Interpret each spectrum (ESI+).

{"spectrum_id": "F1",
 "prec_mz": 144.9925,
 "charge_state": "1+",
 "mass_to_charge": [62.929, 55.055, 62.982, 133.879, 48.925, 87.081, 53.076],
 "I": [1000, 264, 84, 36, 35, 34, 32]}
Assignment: Reads as inorganic or metal-containing ion. Observed at 12.8 min.

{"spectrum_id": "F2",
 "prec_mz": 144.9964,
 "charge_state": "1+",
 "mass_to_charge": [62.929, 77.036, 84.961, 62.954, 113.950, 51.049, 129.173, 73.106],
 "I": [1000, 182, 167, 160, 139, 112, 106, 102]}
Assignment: Reads as inorganic or metal-containing ion. Observed at 12.8 min.

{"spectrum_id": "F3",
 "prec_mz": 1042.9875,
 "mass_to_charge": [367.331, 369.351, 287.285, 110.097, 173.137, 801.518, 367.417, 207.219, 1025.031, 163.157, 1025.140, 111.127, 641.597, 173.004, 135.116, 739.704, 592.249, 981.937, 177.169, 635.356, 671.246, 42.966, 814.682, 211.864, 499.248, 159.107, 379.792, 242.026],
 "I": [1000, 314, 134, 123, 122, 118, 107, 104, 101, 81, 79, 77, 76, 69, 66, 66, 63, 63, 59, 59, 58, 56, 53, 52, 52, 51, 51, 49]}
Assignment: Fragments with one fitting formula: 135.116 C10H15+, 110.097 C7H12N+. No formula scored well. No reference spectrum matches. Observed at 12.3 min.

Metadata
Preparation in this study: Urine frozen at -80 C; analysed by Q-TOF LC-MS/MS in positive mode; pooled group samples injected at two volumes.
Run details: run type: pooled QC; method: Q-TOF LC-MS/MS positive mode
Title: Metabolomics Workbench ST000329 - GNPS - Minimal change disease and focal segmental sclerosis in urine
